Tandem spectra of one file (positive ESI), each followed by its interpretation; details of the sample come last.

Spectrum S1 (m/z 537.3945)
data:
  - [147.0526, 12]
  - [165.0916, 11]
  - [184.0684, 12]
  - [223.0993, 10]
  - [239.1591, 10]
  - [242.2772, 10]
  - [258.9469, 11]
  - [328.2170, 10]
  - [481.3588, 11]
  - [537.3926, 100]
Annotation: Ion formula probably C35H53O4+. This scan alone may not settle the call. tR 7.8 min.

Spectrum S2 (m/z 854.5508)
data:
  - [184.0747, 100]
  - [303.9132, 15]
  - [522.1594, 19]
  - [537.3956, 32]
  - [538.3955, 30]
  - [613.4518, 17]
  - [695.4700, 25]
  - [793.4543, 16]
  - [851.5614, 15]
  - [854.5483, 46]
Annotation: Ion formula probably C46H81NO11P+. tR 8.4 min.
Peak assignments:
- 537.3956 = C35H53O4+
- 854.5483 = C46H81NO11P+ precursor

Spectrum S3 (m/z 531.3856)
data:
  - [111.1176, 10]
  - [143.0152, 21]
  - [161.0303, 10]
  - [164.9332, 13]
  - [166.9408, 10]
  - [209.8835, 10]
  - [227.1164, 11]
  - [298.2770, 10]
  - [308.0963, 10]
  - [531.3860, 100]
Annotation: Low-mass fragments fit 111.1176 C8H15+. tR 7.9 min.

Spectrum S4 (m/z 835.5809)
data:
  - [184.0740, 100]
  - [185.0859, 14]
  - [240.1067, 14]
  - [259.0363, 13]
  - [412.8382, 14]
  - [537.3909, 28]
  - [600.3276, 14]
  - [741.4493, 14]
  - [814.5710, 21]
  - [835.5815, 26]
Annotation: Ion formula probably C43H84N2O11P+. This scan alone may not settle the call. tR 8.1 min.
Peak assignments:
- 240.1067 = C8H18NO7+
- 835.5815 = C43H84N2O11P+ precursor

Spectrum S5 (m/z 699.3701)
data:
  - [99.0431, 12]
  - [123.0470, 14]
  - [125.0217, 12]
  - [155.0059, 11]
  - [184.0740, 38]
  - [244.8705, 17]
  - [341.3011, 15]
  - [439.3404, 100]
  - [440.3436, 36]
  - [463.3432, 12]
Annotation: Candidate ion formulas, none certain: C41H49F2N4O4+ (score 0.38, explains 87%); C38H50F3N4O5+ (score 0.32, explains 87%). tR 7.7 min.

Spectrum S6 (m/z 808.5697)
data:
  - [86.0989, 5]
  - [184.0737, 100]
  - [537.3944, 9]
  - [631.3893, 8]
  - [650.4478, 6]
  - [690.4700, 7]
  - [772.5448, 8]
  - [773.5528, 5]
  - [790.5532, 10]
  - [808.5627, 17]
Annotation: Likely formula C42H82NO11P ([M+H]+, ion C42H83NO11P+). tR 7.9 min.
Candidates, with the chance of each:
- CCCCCCCCCCCCCCCC(=O)OCC(COP(=O)([O-])OCC[N+](C)(C)C)OC(=O)CCCCCCCC1OOC(CCCCCCCC)O1 as [M+H]+ (0.41)
- CCCCCCCCCCCCCCCC(=O)OCC(COP(=O)(O)OCC[N+](C)(C)C)OC(=O)CCCCCCCC1OOOC1CCCCCCCC as [M]+ (0.08)
- not listed (0.51)
Peak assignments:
- 537.3944 = C28H58O7P+
- 690.4700 = C36H69NO9P+
- 772.5448 = C42H79NO9P+ loss of 2 H2O
- 808.5627 = C42H83NO11P+ precursor

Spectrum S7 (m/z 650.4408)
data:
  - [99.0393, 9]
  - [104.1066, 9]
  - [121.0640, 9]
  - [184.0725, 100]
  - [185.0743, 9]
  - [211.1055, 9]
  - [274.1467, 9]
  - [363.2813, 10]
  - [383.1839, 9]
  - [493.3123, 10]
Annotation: Ion formula probably C33H65NO9P+. Class: Glycerophospholipids. tR 8.0 min.
Peak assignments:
- 104.1066 = C5H14NO+
- 121.0640 = C8H9O+
- 383.1839 = C16H32O8P+

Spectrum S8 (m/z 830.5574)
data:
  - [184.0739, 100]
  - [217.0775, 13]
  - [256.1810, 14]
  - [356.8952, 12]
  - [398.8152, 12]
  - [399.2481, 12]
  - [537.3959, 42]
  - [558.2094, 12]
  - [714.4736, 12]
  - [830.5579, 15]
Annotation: Ion formula probably C44H81NO11P+. This scan alone may not settle the call. tR 8.4 min.
Peak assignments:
- 399.2481 = C18H40O7P+
- 537.3959 = C31H56NO4P+•
- 714.4736 = C38H69NO9P+
- 830.5579 = C44H81NO11P+ precursor

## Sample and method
Sample origin: Mus musculus
MS platform: maXis
Preparation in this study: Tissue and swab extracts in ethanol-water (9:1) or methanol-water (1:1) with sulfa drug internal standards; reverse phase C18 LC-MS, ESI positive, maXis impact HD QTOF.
Sex: female
Method: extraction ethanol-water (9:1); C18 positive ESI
Health: healthy
Extract: ethanol-water (9:1)
Genotype: germ free
Title: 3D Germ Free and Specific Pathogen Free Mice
